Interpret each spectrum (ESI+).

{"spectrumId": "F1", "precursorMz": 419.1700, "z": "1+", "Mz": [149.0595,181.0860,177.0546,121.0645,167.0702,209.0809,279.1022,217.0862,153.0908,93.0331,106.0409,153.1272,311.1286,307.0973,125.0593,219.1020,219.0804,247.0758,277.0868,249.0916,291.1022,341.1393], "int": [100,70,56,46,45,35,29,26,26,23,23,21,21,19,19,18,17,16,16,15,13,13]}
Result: Likely formula C22H26O8 ([M+H]+, ion C22H27O8+). Retention time: 321 s.
Ranked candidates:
0.20 syringaresinol, COc1cc(C2OCC3C(c4cc(OC)c(O)c(OC)c4)OCC23)cc(OC)c1O as [M+H]+
0.13 COC1=CC(=CC(CO)C(C=C2C=C(OC)C(=O)C(OC)=C2)CO)C=C(OC)C1=O as [M+H]+
0.03 COc1cc(C(O)C(CO)Oc2c(OC)cc(C=CCO)cc2OC)cc(OC)c1O as [M+H-H2O]+
0.64 something else
Peaks:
m/z 219.0804 C16H11O+
m/z 217.0862 C13H13O3+
m/z 209.0809 C11H13O4+
m/z 181.0860 C10H13O3+
m/z 177.0546 C10H9O3+
m/z 167.0702 C9H11O3+
m/z 153.1272 C10H17O+
m/z 153.0908 C9H13O2+
m/z 149.0595 C9H9O2+
m/z 125.0593 C7H9O2+
m/z 121.0645 C8H9O+
m/z 106.0409 C7H6O+•
m/z 93.0331 C6H5O+

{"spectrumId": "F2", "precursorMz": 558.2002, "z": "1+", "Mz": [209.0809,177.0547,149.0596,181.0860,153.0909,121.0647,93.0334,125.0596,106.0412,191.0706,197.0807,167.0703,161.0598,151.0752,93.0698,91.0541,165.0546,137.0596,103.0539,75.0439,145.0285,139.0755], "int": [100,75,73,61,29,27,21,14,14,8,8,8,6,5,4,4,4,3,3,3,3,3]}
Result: Likely formula C25H32O11S ([M+NH4]+, ion C25H36NO11S+). Retention time: 322 s.
Peaks:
m/z 209.0809 C11H13O4+
m/z 197.0807 C10H13O4+
m/z 191.0706 C11H11O3+
m/z 181.0860 C10H13O3+
m/z 177.0547 C10H9O3+
m/z 167.0703 C9H11O3+
m/z 161.0598 C10H9O2+
m/z 153.0909 C9H13O2+
m/z 151.0752 C9H11O2+
m/z 149.0596 C9H9O2+
m/z 125.0596 C7H9O2+
m/z 121.0647 C8H9O+
m/z 106.0412 C7H6O+•
m/z 93.0698 C7H9+
m/z 93.0334 C6H5O+
m/z 91.0541 C7H7+

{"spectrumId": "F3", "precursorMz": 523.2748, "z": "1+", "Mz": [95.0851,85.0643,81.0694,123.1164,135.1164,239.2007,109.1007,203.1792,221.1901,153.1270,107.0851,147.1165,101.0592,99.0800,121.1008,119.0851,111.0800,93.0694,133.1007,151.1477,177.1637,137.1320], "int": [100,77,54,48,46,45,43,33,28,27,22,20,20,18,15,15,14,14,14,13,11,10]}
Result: Ion formula probably C24H43O12+. Retention time: 322 s.
Peaks:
m/z 239.2007 C15H27O2+
m/z 221.1901 C15H25O+
m/z 203.1792 C15H23+
m/z 177.1637 C13H21+
m/z 153.1270 C10H17O+
m/z 151.1477 C11H19+
m/z 147.1165 C11H15+
m/z 137.1320 C10H17+
m/z 135.1164 C10H15+
m/z 133.1007 C10H13+
m/z 123.1164 C9H15+
m/z 121.1008 C9H13+
m/z 119.0851 C9H11+
m/z 111.0800 C7H11O+
m/z 109.1007 C8H13+
m/z 107.0851 C8H11+
m/z 101.0592 C5H9O2+
m/z 99.0800 C6H11O+
m/z 95.0851 C7H11+
m/z 93.0694 C7H9+
m/z 85.0643 C5H9O+
m/z 81.0694 C6H9+

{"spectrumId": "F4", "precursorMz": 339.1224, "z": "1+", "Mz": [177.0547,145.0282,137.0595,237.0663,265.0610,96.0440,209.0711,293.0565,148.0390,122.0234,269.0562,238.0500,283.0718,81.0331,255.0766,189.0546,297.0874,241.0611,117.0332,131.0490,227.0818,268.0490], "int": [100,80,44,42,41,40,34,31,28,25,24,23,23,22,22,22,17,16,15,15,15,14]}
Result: Composition C20H19O5+; not identified further. A better scan would help confirm this. Much of the strong signal is not assigned to this ion. Retention time: 327 s.

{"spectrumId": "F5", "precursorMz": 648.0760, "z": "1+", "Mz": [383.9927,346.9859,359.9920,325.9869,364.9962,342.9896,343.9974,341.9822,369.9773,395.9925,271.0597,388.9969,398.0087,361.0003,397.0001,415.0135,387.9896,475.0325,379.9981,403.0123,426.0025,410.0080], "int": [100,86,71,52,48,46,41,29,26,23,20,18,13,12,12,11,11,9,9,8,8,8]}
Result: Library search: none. Formula: undetermined. Retention time: 330 s.

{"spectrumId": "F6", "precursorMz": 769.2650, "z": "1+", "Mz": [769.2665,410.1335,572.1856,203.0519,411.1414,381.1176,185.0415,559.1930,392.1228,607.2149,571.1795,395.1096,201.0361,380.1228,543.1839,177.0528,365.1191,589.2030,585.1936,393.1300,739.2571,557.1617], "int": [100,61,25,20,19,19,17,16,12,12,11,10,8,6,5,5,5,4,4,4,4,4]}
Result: Likely formula C37H46O16 ([M+Na]+, ion C37H46NaO16+). This ion alone may not settle the call. Retention time: 332 s.
Peaks:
m/z 769.2665 precursor
m/z 739.2571 C36H44NaO15+ (CH2O lost)
m/z 589.2030 C31H34NaO10+
m/z 571.1795 C29H31O12+
m/z 559.1930 C30H32NaO9+
m/z 393.1300 C21H22NaO6+
m/z 381.1176 C18H21O9+
m/z 365.1191 C16H22NaO8+
m/z 203.0519 C6H12NaO6+
m/z 201.0361 C6H10NaO6+
m/z 185.0415 C6H10NaO5+

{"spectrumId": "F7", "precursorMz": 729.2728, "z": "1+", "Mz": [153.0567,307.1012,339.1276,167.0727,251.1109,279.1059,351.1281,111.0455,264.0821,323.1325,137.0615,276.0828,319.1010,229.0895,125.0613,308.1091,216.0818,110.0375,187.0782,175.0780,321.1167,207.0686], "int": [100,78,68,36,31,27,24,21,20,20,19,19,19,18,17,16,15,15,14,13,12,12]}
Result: Ion formula probably C37H45O15+. A better scan would help confirm this. Retention time: 332 s.
Peaks:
m/z 351.1281 C14H23O10+
m/z 339.1276 C13H23O10+
m/z 323.1325 C13H23O9+
m/z 321.1167 C13H21O9+
m/z 319.1010 C13H19O9+
m/z 307.1012 C12H19O9+
m/z 279.1059 C11H19O8+
m/z 276.0828 C11H16O8+•
m/z 251.1109 C10H19O7+

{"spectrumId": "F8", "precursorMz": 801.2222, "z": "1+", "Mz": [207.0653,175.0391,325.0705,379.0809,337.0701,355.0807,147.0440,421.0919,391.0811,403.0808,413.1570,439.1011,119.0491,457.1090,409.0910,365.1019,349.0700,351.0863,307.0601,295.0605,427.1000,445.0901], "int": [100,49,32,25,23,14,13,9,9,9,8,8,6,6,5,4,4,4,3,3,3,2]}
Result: [M+H]+ of C38H40O19; a weak lead is COc1cc(C=CC(=O)OC2C(c3c(O)c(C4OC(CO)C(O)C(O)C4O)c4oc(-c5ccc(O)cc5)cc(=O)c4c3O)OC(CO)C(O)C2O)cc(OC)c1O or something close to it. Likely class: Flavonoids. Retention time: 332 s.
Ranked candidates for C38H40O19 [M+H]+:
0.30 COc1cc(C=CC(=O)OC2C(c3c(O)c(C4OC(CO)C(O)C(O)C4O)c(O)c4c(=O)cc(-c5ccc(O)cc5)oc34)OC(CO)C(O)C2O)cc(OC)c1O
0.25 COc1cc(C=CC(=O)OC2C(c3c(O)c(C4OC(CO)C(O)C(O)C4O)c4oc(-c5ccc(O)cc5)cc(=O)c4c3O)OC(CO)C(O)C2O)cc(OC)c1O
0.45 something else
Peaks:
m/z 439.1011 C23H19O9+
m/z 421.0919 C23H17O8+
m/z 413.1570 C23H25O7+
m/z 409.0910 C22H17O8+
m/z 403.0808 C23H15O7+
m/z 391.0811 C22H15O7+
m/z 379.0809 C21H15O7+
m/z 355.0807 C19H15O7+
m/z 337.0701 C19H13O6+
m/z 325.0705 C18H13O6+
m/z 207.0653 C11H11O4+
m/z 175.0391 C10H7O3+
m/z 147.0440 C9H7O2+
m/z 119.0491 C8H7O+

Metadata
Organism or sample type: Piper nigrum
Run details: method: Orbitrap ID-X, LC-MS/MS
Study: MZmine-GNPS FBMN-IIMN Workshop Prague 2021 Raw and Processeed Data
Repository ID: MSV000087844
